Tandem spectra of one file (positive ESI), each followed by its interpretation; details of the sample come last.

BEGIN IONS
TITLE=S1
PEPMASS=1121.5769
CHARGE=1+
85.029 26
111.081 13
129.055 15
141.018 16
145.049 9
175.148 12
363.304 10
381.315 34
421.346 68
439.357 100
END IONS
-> Tentatively CC1OC(OC2C(OC3C(OC4CCC5(C)C(CCC6(C)C5CC=C5C7CC(C)(C)C(O)C(OC8OC(CO)C(O)C(O)C8O)C7(C)CCC56C)C4(C)CO)OC(C(=O)O)C(O)C3O)OC(CO)C(O)C2O)C(O)C(O)C1O or a related isomer (C54H88O24, [M+H]+). Confidence 0.52. It comes off at 5.2 min.
Annotated peaks: 85.029 C4H5O2+; 111.081 C7H11O+; 129.055 C6H9O3+; 141.018 C6H5O4+; 145.049 C6H9O4+; 175.148 C13H19+; 363.304 C27H39+; 381.315 C27H41O+; 421.346 C30H45O+; 439.357 C30H47O2+

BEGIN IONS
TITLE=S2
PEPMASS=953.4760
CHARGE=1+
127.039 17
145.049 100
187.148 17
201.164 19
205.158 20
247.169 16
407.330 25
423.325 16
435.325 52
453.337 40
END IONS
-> Ion formula probably C48H73O19+. This ion alone may not settle the call. Confidence 0.66. It comes off at 5.2 min.
Annotated peaks: 127.039 C6H7O3+; 145.049 C6H9O4+; 187.148 C14H19+; 201.164 C15H21+; 205.158 C14H21O+; 247.169 C16H23O2+; 407.330 C29H43O+; 423.325 C29H43O2+; 435.325 C30H43O2+; 453.337 C30H45O3+

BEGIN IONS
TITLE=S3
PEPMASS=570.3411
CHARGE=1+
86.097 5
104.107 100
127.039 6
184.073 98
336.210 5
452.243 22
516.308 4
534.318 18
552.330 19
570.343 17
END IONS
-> A weak lead: LPC 18:1;O3, C26H52NO10P, [M+H]+. Confidence 0.93. It comes off at 5.2 min.
Annotated peaks: 86.097 C5H12N+; 104.107 C5H14NO+; 127.039 C6H7O3+; 184.073 C5H15NO4P+; 452.243 C20H39NO8P+; 516.308 C26H47NO7P+ (3 H2O lost); 534.318 C26H49NO8P+ (2 H2O lost); 552.330 C26H51NO9P+ (H2O lost); 570.343 C26H53NO10P+ (precursor)

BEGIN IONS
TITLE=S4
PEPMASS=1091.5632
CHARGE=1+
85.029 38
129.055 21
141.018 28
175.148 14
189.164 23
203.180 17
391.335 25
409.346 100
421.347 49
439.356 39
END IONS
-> Tentatively CC1OC(OC2C(OC3C(OC4CCC5(C)C(CCC6(C)C5CC=C5C7CC(C)(C)C(OC8OCC(O)C(O)C8O)C(O)C7(C)CCC56C)C4(C)CO)OC(C(=O)O)C(O)C3O)OC(CO)C(O)C2O)C(O)C(O)C1O or a related isomer (C53H86O23, [M+H]+). Confidence 0.52. It comes off at 5.2 min.
Structure candidates for C53H86O23 [M+H]+, most likely first: Kudzusaponin SA3, CC1OC(OC2C(OC3C(OC4CCC5(C)C(CCC6(C)C5CC=C5C7CC(C)(C)C(O)C(OC8OCC(O)C(O)C8O)C7(C)CCC56C)C4(C)CO)OC(C(=O)O)C(O)C3O)OC(CO)C(O)C2O)C(O)C(O)C1O 15%; CC1OC(OC2C(OC3C(OC4CCC5(C)C(CCC6(C)C5CC=C5C7CC(C)(C)C(OC8OCC(O)C(O)C8O)C(O)C7(C)CCC56C)C4(C)CO)OC(C(=O)O)C(O)C3O)OC(CO)C(O)C2O)C(O)C(O)C1O 3%; something else 82%
Annotated peaks: 85.029 C4H5O2+; 129.055 C6H9O3+; 141.018 C6H5O4+; 175.148 C13H19+; 189.164 C14H21+; 203.180 C15H23+; 391.335 C29H43+; 409.346 C29H45O+; 421.347 C30H45O+; 439.356 C30H47O2+

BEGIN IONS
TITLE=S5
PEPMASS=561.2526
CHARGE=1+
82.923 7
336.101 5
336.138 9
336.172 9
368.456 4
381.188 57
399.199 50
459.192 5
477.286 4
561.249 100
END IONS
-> Precursor loses C6H10O5 to 399.199. Candidate ion formulas, none certain: C31H37N4O4S+ (score 0.09, explains 74%). It comes off at 5.2 min.

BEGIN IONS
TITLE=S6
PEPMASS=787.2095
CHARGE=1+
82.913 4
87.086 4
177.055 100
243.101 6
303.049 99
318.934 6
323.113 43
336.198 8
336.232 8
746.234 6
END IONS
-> Tentatively COc1cc(C=CC(=O)OCC2OC(OC3C(Oc4c(-c5ccc(O)c(O)c5)oc5cc(O)cc(O)c5c4=O)OC(C)C(O)C3O)C(O)C(O)C2O)ccc1O or a related isomer (C37H38O19, [M+H]+). Class: Flavonoids. Confidence 0.63. It comes off at 5.3 min.
Annotated peaks: 177.055 C10H9O3+; 243.101 C15H15O3+; 303.049 C15H11O7+; 323.113 C16H19O7+

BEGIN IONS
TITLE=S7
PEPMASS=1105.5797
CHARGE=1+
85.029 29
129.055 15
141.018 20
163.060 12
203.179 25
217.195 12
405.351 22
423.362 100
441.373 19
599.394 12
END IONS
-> Ion C54H89O23+, likely [M+H]+ of C54H88O23; structure open. Class: Prenol lipids. Confidence 0.98. It comes off at 5.4 min.
Structure candidates for C54H88O23 [M+H]+, most likely first: Primulic acid, CC1OC(OC2C(OC3CCC4(C)C(CCC5(C)C4CC=C4C6CC(C)(C)CCC6(CO)C(O)CC45C)C3(C)C)OC(C(=O)O)C(OC3OC(COC4OC(CO)C(O)C(O)C4O)C(O)C(O)C3O)C2O)C(O)C(O)C1O 26%; CC1OC(OC2C(OC3OC(CO)C(O)C(O)C3OC3OC(CO)C(O)C(O)C3O)OC(C(=O)OC3CCC4(C)C(CCC5(C)C4CC=C4C6CC(C)(C)CCC6(CO)C(O)CC45C)C3(C)C)C(O)C2O)C(O)C(O)C1O 6%; something else 68%
Annotated peaks: 85.029 C4H5O2+; 129.055 C6H9O3+; 141.018 C6H5O4+; 163.060 C6H11O5+; 203.179 C15H23+; 217.195 C16H25+; 405.351 C30H45+; 423.362 C30H47O+; 441.373 C30H49O2+

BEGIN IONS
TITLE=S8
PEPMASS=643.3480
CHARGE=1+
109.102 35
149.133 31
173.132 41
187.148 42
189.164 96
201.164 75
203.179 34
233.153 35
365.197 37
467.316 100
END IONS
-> Ion formula probably C36H51O10+. Confidence 0.76. It comes off at 5.4 min.
Annotated peaks: 109.102 C8H13+; 149.133 C11H17+; 173.132 C13H17+; 187.148 C14H19+; 189.164 C14H21+; 201.164 C15H21+; 203.179 C15H23+; 233.153 C15H21O2+; 365.197 C20H29O6+; 467.316 C30H43O4+

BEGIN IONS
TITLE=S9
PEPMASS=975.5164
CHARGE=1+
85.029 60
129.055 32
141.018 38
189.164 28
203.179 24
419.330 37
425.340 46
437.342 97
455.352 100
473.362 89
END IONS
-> Tentatively CC1OC(OC2C(OC3C(OC4CCC5(C)C(CCC6(C)C5CC=C5C7CC(C)(CO)C(O)C(O)C7(C)CCC56C)C4(C)CO)OC(C(=O)O)C(O)C3O)OC(CO)C(O)C2O)C(O)C(O)C1O or a related isomer (C48H78O20, [M+H]+). Class: Prenol lipids. Confidence 0.52. It comes off at 5.4 min.
Annotated peaks: 85.029 C4H5O2+; 129.055 C6H9O3+; 141.018 C6H5O4+; 189.164 C14H21+; 203.179 C15H23+; 419.330 C30H43O+; 425.340 C29H45O2+; 437.342 C30H45O2+; 455.352 C30H47O3+; 473.362 C30H49O4+

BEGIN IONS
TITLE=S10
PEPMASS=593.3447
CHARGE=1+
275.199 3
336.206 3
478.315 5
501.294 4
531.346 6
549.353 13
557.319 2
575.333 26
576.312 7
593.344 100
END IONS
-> Ion C34H50NaO7+, likely [M+Na]+ of C34H50O7; structure open. This ion alone may not settle the call. Confidence 0.71. It comes off at 5.5 min.
Annotated peaks: 275.199 C16H28NaO2+; 336.206 C21H29NaO2+•; 531.346 C33H48NaO4+ (CH2O3 lost); 575.333 C34H48NaO6+ (H2O lost); 593.344 C34H50NaO7+ (precursor)

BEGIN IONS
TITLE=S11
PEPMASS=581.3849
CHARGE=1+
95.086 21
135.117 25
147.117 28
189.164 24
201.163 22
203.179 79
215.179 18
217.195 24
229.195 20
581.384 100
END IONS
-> Ion formula probably C36H53O6+. Confidence 0.78. It comes off at 5.6 min.
Annotated peaks: 95.086 C7H11+; 135.117 C10H15+; 147.117 C11H15+; 189.164 C14H21+; 201.163 C15H21+; 203.179 C15H23+; 217.195 C16H25+; 229.195 C17H25+; 581.384 C36H53O6+ (precursor)

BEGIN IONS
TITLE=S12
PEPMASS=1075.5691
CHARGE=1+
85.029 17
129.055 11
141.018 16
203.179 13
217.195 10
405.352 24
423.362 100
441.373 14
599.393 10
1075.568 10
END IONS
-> [M+H]+ of C53H86O22; probably CC1OC(OC2CC(C)(C)CC3C4=CCC5C6(C)CCC(OC7OC(C(=O)O)C(O)C(O)C7OC7OC(CO)C(O)C(O)C7OC7OCC(O)C(O)C7O)C(C)(CO)C6CCC5(C)C4(C)CCC23C)C(O)C(O)C1O or a near isomer. Confidence 0.83. It comes off at 5.6 min.
Annotated peaks: 85.029 C4H5O2+; 129.055 C6H9O3+; 141.018 C6H5O4+; 203.179 C15H23+; 217.195 C16H25+; 405.352 C30H45+; 423.362 C30H47O+; 441.373 C30H49O2+; 599.393 C36H55O7+; 1075.568 C53H87O22+ (precursor)

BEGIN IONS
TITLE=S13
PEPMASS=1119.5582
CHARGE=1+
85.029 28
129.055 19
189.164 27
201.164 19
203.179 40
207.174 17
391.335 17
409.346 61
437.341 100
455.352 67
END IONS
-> Tentatively Lablaboside B, CC1OC(OC2C(OC3C(OC4CCC5(C)C(CCC6(C)C5CC=C5C7CC(C)(C)CCC7(C(=O)OC7OC(CO)C(O)C(O)C7O)CCC56C)C4(C)CO)OC(C(=O)O)C(O)C3O)OC(CO)C(O)C2O)C(O)C(O)C1O or a related isomer (C54H86O24, [M+H]+). Confidence 0.52. It comes off at 5.7 min.
Annotated peaks: 85.029 C4H5O2+; 129.055 C6H9O3+; 189.164 C14H21+; 201.164 C15H21+; 203.179 C15H23+; 207.174 C14H23O+; 391.335 C29H43+; 409.346 C29H45O+; 437.341 C30H45O2+; 455.352 C30H47O3+

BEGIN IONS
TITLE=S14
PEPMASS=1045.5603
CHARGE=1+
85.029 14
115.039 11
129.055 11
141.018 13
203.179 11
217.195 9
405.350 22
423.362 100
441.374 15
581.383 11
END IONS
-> Ion C52H85O21+, likely [M+H]+ of C52H84O21; structure open. Confidence 0.87. It comes off at 5.7 min.
Annotated peaks: 85.029 C4H5O2+; 115.039 C5H7O3+; 129.055 C6H9O3+; 141.018 C6H5O4+; 203.179 C15H23+; 217.195 C16H25+; 405.350 C30H45+; 423.362 C30H47O+; 441.374 C30H49O2+; 581.383 C36H53O6+

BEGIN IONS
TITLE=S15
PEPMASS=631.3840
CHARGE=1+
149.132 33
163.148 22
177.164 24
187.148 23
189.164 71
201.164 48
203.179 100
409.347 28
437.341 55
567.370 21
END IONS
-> Tentatively CC1(C)CCC2(C(=O)O)CCC3(C)C(=CCC4C5(C)CCC(OC6OC(C(=O)O)C(O)C(O)C6O)C(C)(CO)C5CCC43C)C2C1 or a related isomer (C36H56O10, [M+H-H2O]+). Confidence 0.58. It comes off at 5.7 min.
Structure candidates for C36H56O10 [M+H-H2O]+, most likely first: CC1(C)CCC2(C(=O)O)CCC3(C)C(=CCC4C5(C)CCC(OC6OC(C(=O)O)C(O)C(O)C6O)C(C)(CO)C5CCC43C)C2C1 27%; something else 73%
Annotated peaks: 149.132 C11H17+; 163.148 C12H19+; 177.164 C13H21+; 187.148 C14H19+; 189.164 C14H21+; 201.164 C15H21+; 203.179 C15H23+; 409.347 C29H45O+; 437.341 C30H45O2+; 567.370 C35H51O6+ (CH2O2 + H2O lost)

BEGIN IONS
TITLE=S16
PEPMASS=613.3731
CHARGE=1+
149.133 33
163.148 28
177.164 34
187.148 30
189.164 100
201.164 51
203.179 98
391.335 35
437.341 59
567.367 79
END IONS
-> Tentatively CC1(C)CCC2(C(=O)O)CCC3(C)C(=CCC4C5(C)CCC(OC6OC(C(=O)O)C(O)C(O)C6O)C(C)(CO)C5CCC43C)C2C1 or a related isomer (C36H56O10, [M+H-2H2O]+). Class: Prenol lipids. Confidence 0.51. It comes off at 5.7 min.
Annotated peaks: 149.133 C11H17+; 163.148 C12H19+; 177.164 C13H21+; 187.148 C14H19+; 189.164 C14H21+; 201.164 C15H21+; 203.179 C15H23+; 391.335 C29H43+; 437.341 C30H45O2+; 567.367 C35H51O6+ (CH2O2 lost)

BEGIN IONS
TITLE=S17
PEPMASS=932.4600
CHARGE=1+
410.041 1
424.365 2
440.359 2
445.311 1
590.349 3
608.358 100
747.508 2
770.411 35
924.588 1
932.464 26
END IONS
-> Ion formula probably C46H71NNaO17+. Class: Fatty Acyls. Confidence 0.81. It comes off at 5.7 min.

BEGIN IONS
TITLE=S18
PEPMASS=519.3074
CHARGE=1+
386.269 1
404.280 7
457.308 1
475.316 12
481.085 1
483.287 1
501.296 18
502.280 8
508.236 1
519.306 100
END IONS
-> Ion formula probably C31H44NaO5+. This ion alone may not settle the call. It comes off at 5.8 min.

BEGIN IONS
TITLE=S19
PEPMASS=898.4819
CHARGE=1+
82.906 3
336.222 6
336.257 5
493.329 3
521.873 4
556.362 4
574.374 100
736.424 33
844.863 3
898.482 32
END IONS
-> Ion formula probably C45H72NO17+. Confidence 0.52. It comes off at 5.8 min.
Annotated peaks: 574.374 C33H52NO7+; 736.424 C36H64O15+•; 898.482 C45H72NO17+ (precursor)

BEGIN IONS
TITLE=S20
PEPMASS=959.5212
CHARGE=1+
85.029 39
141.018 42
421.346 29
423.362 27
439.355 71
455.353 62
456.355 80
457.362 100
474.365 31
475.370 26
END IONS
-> The ion is C48H79O19+. Confidence 0.97. It comes off at 5.9 min.
Annotated peaks: 85.029 C4H5O2+; 141.018 C6H5O4+; 421.346 C30H45O+; 423.362 C30H47O+; 455.353 C30H47O3+

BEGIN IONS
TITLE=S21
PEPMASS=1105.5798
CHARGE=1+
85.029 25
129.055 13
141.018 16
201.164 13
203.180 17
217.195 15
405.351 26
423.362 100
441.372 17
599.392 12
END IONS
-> Ion C54H89O23+, likely [M+H]+ of C54H88O23; structure open. Class: Prenol lipids. Confidence 0.98. It comes off at 6.0 min.
Structure candidates for C54H88O23 [M+H]+, most likely first: Primulic acid, CC1OC(OC2C(OC3CCC4(C)C(CCC5(C)C4CC=C4C6CC(C)(C)CCC6(CO)C(O)CC45C)C3(C)C)OC(C(=O)O)C(OC3OC(COC4OC(CO)C(O)C(O)C4O)C(O)C(O)C3O)C2O)C(O)C(O)C1O 26%; CC1OC(OC2C(OC3OC(CO)C(O)C(O)C3OC3OC(CO)C(O)C(O)C3O)OC(C(=O)OC3CCC4(C)C(CCC5(C)C4CC=C4C6CC(C)(C)CCC6(CO)C(O)CC45C)C3(C)C)C(O)C2O)C(O)C(O)C1O 6%; something else 68%
Annotated peaks: 85.029 C4H5O2+; 129.055 C6H9O3+; 141.018 C6H5O4+; 201.164 C15H21+; 203.180 C15H23+; 217.195 C16H25+; 405.351 C30H45+; 423.362 C30H47O+; 441.372 C30H49O2+

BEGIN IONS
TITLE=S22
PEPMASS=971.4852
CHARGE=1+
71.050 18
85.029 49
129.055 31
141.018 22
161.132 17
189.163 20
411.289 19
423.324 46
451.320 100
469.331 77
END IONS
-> Tentatively CC1OC(OC2C(OC3C(OC4CCC5(C)C(CCC6(C)C5CC=C5C7CC(C)(C(=O)O)CC(=O)C7(C)CCC56C)C4(C)CO)OC(C(=O)O)C(O)C3O)OC(CO)C(O)C2O)C(O)C(O)C1O or a related isomer (C48H74O20, [M+H]+). Confidence 0.50. It comes off at 6.0 min.
Annotated peaks: 71.050 C4H7O+; 85.029 C4H5O2+; 129.055 C6H9O3+; 141.018 C6H5O4+; 161.132 C12H17+; 411.289 C27H39O3+; 451.320 C30H43O3+; 469.331 C30H45O4+

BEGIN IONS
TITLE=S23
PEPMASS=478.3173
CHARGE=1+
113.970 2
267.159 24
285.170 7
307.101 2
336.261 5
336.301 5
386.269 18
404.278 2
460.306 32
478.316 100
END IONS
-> Ion formula probably C27H44NO6+. A better scan would help confirm this. Confidence 0.76. It comes off at 6.1 min.
Structure candidates for C27H43NO6 [M+H]+, most likely first: Pingbeimine C, CC1CCC2N(C1)CC1C(C(O)CC3(O)C1CC1C3C(O)C(=O)C3CC(O)CCC31C)C2(C)O 24%; CC1CCC2N(C1)CC1CC3CC4C(C(O)C(=O)C5CC(O)CCC54C)C3(O)C(O)C1C2(C)O 6%; something else 70%
Annotated peaks: 267.159 C15H23O4+; 285.170 C15H25O5+; 386.269 C24H36NO3+ (C3H8O3 lost); 460.306 C27H42NO5+ (H2O lost); 478.316 C27H44NO6+ (precursor)

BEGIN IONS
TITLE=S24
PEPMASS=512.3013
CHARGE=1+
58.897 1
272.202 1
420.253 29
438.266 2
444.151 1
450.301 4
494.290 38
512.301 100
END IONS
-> Unknown. It comes off at 6.2 min.

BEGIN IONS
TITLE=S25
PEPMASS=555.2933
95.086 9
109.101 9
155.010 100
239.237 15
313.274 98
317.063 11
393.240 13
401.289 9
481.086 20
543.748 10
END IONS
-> A weak lead: LPI 16:0, C25H49O12P, [M+H-H2O]+. Confidence 0.66. It comes off at 6.4 min.
Annotated peaks: 95.086 C7H11+; 109.101 C8H13+; 155.010 C3H8O5P+; 239.237 C16H31O+; 313.274 C19H37O3+; 317.063 C9H18O10P+; 393.240 C19H38O6P+; 401.289 C22H41O6+

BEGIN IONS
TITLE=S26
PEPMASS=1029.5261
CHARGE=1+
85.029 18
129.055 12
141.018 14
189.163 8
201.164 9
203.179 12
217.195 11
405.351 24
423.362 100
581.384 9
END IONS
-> [M+H]+ of C51H80O21; probably Pisumsaponin I, CC1OC(OC2C(OC3C(OC4CCC5(C)C(CCC6(C)C5CC=C5C7CC(C)(C)CC(OC(=O)CC(=O)O)C7(C)CCC56C)C4(C)CO)OC(C(=O)O)C(O)C3O)OC(CO)C(O)C2O)C(O)C(O)C1O or a near isomer. Class: Prenol lipids. Confidence 0.84. It comes off at 6.4 min.
Structure candidates for C51H80O21 [M+H]+, most likely first: Pisumsaponin I, CC1OC(OC2C(OC3C(OC4CCC5(C)C(CCC6(C)C5CC=C5C7CC(C)(C)CC(OC(=O)CC(=O)O)C7(C)CCC56C)C4(C)CO)OC(C(=O)O)C(O)C3O)OC(CO)C(O)C2O)C(O)C(O)C1O 8%; 3-(4'O-Malonyl)Rha(1-2)Gal(1-2)GluA-Soyasaponenol B( NMR), CC1OC(OC2C(OC3C(OC4CCC5(C)C(CCC6(C)C5CC=C5C7CC(C)(C)CC(O)C7(C)CCC56C)C4(C)CO)OC(C(=O)O)C(O)C3O)OC(CO)C(O)C2O)C(O)C(O)C1OC(=O)CC(=O)O 6%; something else 86%
Annotated peaks: 85.029 C4H5O2+; 129.055 C6H9O3+; 141.018 C6H5O4+; 189.163 C14H21+; 201.164 C15H21+; 203.179 C15H23+; 217.195 C16H25+; 405.351 C30H45+; 423.362 C30H47O+; 581.384 C36H53O6+

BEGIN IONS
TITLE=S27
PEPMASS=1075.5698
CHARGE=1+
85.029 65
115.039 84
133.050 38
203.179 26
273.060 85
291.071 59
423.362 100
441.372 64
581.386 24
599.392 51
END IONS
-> [M+H]+ of C53H86O22; probably CC1OC(OC2CC(C)(C)CC3C4=CCC5C6(C)CCC(OC7OC(C(=O)O)C(O)C(O)C7OC7OC(CO)C(O)C(O)C7OC7OCC(O)C(O)C7O)C(C)(CO)C6CCC5(C)C4(C)CCC23C)C(O)C(O)C1O or a near isomer. Confidence 0.78. It comes off at 6.5 min.
Annotated peaks: 85.029 C4H5O2+; 115.039 C5H7O3+; 133.050 C5H9O4+; 203.179 C15H23+; 273.060 C11H13O8+; 291.071 C11H15O9+; 423.362 C30H47O+; 441.372 C30H49O2+

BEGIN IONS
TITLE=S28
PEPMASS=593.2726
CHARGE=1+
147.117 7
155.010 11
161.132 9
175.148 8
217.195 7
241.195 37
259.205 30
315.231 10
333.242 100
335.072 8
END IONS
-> Probably LPI 18:4, C27H45O12P, as [M+H]+. Confidence 0.83. It comes off at 6.5 min.
Annotated peaks: 147.117 C11H15+; 155.010 C3H8O5P+; 161.132 C12H17+; 175.148 C13H19+; 217.195 C16H25+; 241.195 C18H25+; 259.205 C18H27O+; 315.231 C21H31O2+; 333.242 C21H33O3+

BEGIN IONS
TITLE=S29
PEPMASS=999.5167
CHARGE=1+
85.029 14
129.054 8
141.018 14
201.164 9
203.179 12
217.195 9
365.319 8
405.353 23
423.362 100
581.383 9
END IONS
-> Ion C50H79O20+, likely [M+H]+ of C50H78O20; structure open. Confidence 0.88. It comes off at 6.6 min.
Annotated peaks: 85.029 C4H5O2+; 129.054 C6H9O3+; 141.018 C6H5O4+; 201.164 C15H21+; 203.179 C15H23+; 217.195 C16H25+; 365.319 C27H41+; 405.353 C30H45+; 423.362 C30H47O+; 581.383 C36H53O6+

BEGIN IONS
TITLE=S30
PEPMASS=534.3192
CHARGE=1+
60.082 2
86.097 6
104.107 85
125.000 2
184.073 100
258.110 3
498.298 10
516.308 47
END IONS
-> Probably PC 18:2, C26H48NO8P, as [M+H]+. Confidence 0.88. It comes off at 6.6 min.
Annotated peaks: 86.097 C5H12N+; 104.107 C5H14NO+; 184.073 C5H15NO4P+; 498.298 C26H45NO6P+ (2 H2O lost); 516.308 C26H47NO7P+ (H2O lost)

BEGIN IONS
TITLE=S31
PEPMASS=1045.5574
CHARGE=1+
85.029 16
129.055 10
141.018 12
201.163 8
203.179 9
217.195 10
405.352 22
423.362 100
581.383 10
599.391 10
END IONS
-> Ion C52H85O21+, likely [M+H]+ of C52H84O21; structure open. Confidence 0.90. It comes off at 6.6 min.
Annotated peaks: 85.029 C4H5O2+; 129.055 C6H9O3+; 141.018 C6H5O4+; 203.179 C15H23+; 217.195 C16H25+; 405.352 C30H45+; 423.362 C30H47O+; 581.383 C36H53O6+

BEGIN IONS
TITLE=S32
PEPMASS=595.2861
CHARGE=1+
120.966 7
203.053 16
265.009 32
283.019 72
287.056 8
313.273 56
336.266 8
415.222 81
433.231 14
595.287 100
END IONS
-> Probably LPI 16:0, C25H49O12P, as [M+Na]+. Confidence 0.83. It comes off at 6.6 min.
Annotated peaks: 203.053 C6H12NaO6+; 265.009 C6H11NaO8P+; 283.019 C6H13NaO9P+; 313.273 C19H37O3+; 415.222 C19H37NaO6P+; 433.231 C19H39NaO7P+; 595.287 C25H49NaO12P+ (precursor)

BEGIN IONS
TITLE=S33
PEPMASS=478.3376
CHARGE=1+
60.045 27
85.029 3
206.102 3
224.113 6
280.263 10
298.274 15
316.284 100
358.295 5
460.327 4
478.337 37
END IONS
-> A weak lead: HexCer 18:0;O2, C24H47NO8, [M+H]+. Confidence 0.62. It comes off at 6.7 min.
Annotated peaks: 60.045 C2H6NO+; 224.113 C8H18NO6+; 280.263 C18H34NO+; 298.274 C18H36NO2+; 316.284 C18H38NO3+; 358.295 C20H40NO4+; 478.337 C24H48NO8+ (precursor)

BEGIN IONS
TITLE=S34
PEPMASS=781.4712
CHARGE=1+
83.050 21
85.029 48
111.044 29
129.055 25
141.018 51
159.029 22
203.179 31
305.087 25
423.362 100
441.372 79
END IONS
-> Ion C42H69O13+, likely [M+H]+ of C42H68O13; structure open. Confidence 0.89. It comes off at 6.7 min.
Annotated peaks: 83.050 C5H7O+; 85.029 C4H5O2+; 111.044 C6H7O2+; 129.055 C6H9O3+; 141.018 C6H5O4+; 159.029 C6H7O5+; 203.179 C15H23+; 305.087 C12H17O9+; 423.362 C30H47O+; 441.372 C30H49O2+

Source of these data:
Organism: Strophostyles helvola
Mass spectrometer: Orbitrap Fusion
Setting: botanical garden, adult live plants
Title: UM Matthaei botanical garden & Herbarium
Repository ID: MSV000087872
